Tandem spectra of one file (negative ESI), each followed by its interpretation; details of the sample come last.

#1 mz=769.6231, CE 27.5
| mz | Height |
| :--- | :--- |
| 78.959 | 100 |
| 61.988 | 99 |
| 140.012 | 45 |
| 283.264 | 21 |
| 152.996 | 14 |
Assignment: Best ion formula, uncertain: C44H86N2O6P-. (p = 0.74).
Peaks: 78.959: O3P-; 140.012: C2H7NO4P-; 283.264: C18H35O2-

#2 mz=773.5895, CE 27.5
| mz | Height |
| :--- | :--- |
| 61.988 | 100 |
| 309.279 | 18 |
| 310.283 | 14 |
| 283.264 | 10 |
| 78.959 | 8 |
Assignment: Composition C43H83NO8P-; not identified further. Likely class: Glycerophospholipids. What was isolated is the M+1 isotope of that ion. (p = 0.97).

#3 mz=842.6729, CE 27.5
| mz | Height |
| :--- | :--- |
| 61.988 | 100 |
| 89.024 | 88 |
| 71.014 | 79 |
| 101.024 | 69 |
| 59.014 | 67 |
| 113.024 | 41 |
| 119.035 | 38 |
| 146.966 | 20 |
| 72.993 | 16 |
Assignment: Best ion formula, uncertain: C48H92NO10-. (p = 0.80).
Peaks: 59.014: C2H3O2-; 71.014: C3H3O2-; 72.993: C2HO3-; 89.024: C3H5O3-; 101.024: C4H5O3-; 113.024: C5H5O3-; 119.035: C4H7O4-
